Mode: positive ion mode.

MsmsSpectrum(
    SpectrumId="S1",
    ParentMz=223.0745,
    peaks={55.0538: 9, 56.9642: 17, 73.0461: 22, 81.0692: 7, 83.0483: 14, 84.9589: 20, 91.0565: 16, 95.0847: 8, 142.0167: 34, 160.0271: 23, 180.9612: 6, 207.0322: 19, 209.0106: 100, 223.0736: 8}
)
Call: Fragments with one fitting formula: 83.0483 C5H7O+, 81.0692 C6H9+, 55.0538 C4H7+. RT = 378 s

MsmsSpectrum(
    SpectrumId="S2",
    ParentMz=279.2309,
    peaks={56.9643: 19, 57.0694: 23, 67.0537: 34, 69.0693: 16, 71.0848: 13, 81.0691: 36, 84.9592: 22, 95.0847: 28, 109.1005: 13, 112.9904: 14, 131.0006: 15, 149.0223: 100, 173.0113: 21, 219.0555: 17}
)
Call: Composition C18H31O2+; not identified further. This scan alone may not settle the call. Some main peaks are unassigned, so the spectrum may be mixed. RT = 379 s

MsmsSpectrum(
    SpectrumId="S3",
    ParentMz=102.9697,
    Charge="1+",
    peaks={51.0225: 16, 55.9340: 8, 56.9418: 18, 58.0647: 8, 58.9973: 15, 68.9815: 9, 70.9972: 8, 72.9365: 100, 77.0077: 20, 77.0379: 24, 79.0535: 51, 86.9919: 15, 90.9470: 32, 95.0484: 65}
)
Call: Unassigned. RT = 379 s

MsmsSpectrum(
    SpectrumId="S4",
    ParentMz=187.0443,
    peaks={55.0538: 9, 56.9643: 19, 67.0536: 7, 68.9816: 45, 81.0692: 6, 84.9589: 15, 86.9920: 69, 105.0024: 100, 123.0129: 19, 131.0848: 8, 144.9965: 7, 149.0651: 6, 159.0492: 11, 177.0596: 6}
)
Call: Neutral losses: CO to 159.0492. RT = 379 s

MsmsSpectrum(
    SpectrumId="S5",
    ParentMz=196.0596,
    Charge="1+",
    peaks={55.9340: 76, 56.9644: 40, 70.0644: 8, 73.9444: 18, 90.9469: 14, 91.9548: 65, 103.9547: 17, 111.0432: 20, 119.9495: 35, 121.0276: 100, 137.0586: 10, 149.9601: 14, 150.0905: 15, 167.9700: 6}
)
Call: Composition C9H10NO4+; not identified further. Some main peaks are unassigned, so the spectrum may be mixed. RT = 379 s

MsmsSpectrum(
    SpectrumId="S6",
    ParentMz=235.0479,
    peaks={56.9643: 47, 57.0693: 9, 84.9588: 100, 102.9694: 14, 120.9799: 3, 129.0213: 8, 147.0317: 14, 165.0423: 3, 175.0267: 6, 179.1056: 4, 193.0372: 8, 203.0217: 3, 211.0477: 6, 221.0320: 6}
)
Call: Probably not a sample metabolite as such: calcium adduct ion, CaC7H15O6+. (p = 0.80). RT = 380 s

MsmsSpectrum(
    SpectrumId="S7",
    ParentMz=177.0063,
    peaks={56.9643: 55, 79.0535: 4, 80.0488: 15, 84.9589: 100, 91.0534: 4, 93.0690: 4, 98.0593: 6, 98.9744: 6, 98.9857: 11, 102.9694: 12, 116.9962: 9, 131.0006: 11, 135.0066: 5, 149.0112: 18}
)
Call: Probably not a sample metabolite as such: calcium adduct ion, CaC4H9O5+. (p = 0.90). RT = 380 s

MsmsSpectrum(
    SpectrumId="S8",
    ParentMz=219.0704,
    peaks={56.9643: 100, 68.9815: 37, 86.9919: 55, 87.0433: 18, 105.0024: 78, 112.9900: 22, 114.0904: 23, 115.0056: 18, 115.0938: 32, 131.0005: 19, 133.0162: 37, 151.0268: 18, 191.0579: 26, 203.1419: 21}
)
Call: No annotation. RT = 381 s

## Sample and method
Source: Homo sapiens
Acquired on: Orbitrap Fusion Lumos
Study design: Reference plasma materials (RM 8231 Frozen Human Plasma Suite and SRM 1950) were analysed by LC-MS metabolomics for quality assurance. The suite has several plasma materials measured in replicate, with experimental blanks.
Material: plasma (NIST RM 8231 suite)
Method: C18 HSS T3, positive mode
Group: suite 2 material A
Extract: cold ethanol protein precipitation
Data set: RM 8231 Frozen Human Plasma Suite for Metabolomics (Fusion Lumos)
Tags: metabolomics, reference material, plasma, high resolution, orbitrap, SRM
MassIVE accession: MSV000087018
